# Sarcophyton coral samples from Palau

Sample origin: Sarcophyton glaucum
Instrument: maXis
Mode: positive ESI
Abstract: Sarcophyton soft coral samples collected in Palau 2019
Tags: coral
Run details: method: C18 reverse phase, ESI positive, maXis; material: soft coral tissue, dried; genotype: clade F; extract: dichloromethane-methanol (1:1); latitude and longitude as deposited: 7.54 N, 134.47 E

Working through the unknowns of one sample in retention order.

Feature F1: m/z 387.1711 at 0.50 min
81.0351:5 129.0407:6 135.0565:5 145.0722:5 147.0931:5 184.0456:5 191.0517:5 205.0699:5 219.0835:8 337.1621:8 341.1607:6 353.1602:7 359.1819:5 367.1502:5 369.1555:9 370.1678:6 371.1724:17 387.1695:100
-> Best ion formula, uncertain: C24H23N2O3+. This ion alone may not settle the call.

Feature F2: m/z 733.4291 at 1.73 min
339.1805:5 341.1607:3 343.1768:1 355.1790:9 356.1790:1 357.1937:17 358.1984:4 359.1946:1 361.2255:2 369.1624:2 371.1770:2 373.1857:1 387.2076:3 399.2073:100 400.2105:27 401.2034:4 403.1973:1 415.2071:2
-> Ranked ion formulas (unconfirmed): C39H61N2O11+ (97% of fragment height). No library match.

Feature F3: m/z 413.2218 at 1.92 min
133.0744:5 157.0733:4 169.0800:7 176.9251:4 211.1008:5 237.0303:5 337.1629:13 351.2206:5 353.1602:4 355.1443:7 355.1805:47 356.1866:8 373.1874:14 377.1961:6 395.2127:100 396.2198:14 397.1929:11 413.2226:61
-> Ranked ion formulas (unconfirmed): C27H29N2O2+ (42% of fragment height). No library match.

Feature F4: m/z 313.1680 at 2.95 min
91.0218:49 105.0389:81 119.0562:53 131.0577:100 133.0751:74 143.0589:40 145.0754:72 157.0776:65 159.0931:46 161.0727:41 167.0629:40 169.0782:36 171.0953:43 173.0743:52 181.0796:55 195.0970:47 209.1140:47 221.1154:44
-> By mass alone: 145.0754 C9H9N2+. Formula: undetermined. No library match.

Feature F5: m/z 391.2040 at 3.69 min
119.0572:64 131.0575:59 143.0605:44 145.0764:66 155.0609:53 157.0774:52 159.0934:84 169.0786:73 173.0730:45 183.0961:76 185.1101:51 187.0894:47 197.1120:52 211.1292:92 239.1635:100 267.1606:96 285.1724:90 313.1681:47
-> By mass alone: 155.0609 C10H7N2+, 145.0764 C9H9N2+, 143.0605 C9H7N2+. Formula: undetermined. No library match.

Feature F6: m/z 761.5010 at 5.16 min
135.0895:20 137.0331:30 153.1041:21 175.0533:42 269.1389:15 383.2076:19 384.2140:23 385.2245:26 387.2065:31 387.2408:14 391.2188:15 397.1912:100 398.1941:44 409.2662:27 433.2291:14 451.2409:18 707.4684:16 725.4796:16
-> Precursor loses 2 H2O to 725.4796, 3 H2O to 707.4684. Formula: undetermined. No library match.

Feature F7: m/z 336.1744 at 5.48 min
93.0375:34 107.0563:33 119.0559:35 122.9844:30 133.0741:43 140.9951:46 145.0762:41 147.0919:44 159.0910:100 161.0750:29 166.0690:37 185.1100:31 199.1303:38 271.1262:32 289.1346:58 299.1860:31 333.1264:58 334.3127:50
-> By mass alone: 147.0919 C9H11N2+, 145.0762 C9H9N2+. Formula: undetermined. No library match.

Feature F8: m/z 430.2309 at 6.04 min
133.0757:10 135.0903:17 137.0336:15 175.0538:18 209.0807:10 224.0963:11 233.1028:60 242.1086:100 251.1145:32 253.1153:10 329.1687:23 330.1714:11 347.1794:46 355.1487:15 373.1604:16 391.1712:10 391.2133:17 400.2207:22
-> Precursor loses CH2O to 400.2207. By mass alone: 133.0757 C8H9N2+. Formula: undetermined. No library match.

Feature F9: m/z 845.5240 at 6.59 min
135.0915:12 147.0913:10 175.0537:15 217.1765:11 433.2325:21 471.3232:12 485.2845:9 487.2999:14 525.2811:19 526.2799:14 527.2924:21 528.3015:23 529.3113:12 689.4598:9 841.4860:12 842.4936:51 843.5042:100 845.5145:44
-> By mass alone: 147.0913 C9H11N2+, 135.0915 C8H11N2+. Formula: undetermined. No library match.

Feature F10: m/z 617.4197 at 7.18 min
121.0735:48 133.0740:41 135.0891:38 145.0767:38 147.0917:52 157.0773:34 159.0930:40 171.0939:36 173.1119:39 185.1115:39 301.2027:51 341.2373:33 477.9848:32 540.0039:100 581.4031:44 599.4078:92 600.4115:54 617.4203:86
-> Precursor loses H2O to 599.4078. By mass alone: 147.0917 C9H11N2+. Formula: undetermined. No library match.

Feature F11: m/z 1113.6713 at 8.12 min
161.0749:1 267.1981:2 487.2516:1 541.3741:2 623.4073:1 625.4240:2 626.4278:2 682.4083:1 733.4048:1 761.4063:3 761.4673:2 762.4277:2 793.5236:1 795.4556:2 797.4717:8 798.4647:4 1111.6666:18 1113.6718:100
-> Formula: undetermined. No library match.

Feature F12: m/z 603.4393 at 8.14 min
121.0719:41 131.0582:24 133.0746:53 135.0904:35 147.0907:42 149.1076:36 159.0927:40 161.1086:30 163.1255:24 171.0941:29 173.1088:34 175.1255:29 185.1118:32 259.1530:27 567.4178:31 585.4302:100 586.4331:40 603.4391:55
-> Precursor loses 2 H2O to 567.4178. By mass alone: 149.1076 C9H13N2+. Formula: undetermined. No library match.

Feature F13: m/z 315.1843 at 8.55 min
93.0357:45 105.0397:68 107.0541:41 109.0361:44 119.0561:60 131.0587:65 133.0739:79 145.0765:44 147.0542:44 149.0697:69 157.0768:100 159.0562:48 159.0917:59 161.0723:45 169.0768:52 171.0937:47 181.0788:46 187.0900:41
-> By mass alone: 159.0917 C10H11N2+, 145.0765 C9H9N2+. Possible markers: 159.0917 (tryptophan immonium). Formula: undetermined. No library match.

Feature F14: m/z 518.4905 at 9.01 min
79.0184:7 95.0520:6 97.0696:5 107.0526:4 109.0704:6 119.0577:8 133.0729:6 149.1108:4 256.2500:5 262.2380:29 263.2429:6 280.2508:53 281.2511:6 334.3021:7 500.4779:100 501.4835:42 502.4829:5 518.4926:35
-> Precursor loses H2O to 500.4779. By mass alone: 79.0184 C5H3O+. Formula: undetermined. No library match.

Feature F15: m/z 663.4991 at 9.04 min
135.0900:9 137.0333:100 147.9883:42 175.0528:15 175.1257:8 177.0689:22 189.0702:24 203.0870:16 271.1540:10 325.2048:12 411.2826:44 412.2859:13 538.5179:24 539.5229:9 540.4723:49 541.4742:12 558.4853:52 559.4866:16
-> Formula: undetermined. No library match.

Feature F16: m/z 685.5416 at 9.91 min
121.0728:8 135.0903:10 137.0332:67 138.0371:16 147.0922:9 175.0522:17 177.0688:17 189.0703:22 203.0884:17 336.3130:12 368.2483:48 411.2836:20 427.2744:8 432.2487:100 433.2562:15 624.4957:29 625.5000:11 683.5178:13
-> By mass alone: 147.0922 C9H11N2+. Formula: undetermined. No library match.

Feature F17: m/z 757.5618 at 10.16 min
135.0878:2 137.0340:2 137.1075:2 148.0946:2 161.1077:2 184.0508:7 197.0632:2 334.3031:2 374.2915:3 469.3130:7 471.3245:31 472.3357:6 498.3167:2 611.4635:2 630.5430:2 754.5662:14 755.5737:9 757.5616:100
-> By mass alone: 161.1077 C10H13N2+, 137.1075 C8H13N2+, 137.0340 C6H5N2O2+. Formula: undetermined. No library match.

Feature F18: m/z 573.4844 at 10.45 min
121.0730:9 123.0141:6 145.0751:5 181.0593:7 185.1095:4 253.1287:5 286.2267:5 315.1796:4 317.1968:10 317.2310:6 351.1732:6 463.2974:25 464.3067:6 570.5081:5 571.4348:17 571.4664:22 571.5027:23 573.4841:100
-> Formula: undetermined. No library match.

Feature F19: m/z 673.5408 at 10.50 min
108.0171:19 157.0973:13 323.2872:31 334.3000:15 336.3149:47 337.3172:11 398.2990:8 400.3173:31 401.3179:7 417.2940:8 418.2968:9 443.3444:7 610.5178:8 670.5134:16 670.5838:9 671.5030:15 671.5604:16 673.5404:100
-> Best ion formula, uncertain: C42H73O6+. This scan alone may not settle the call.
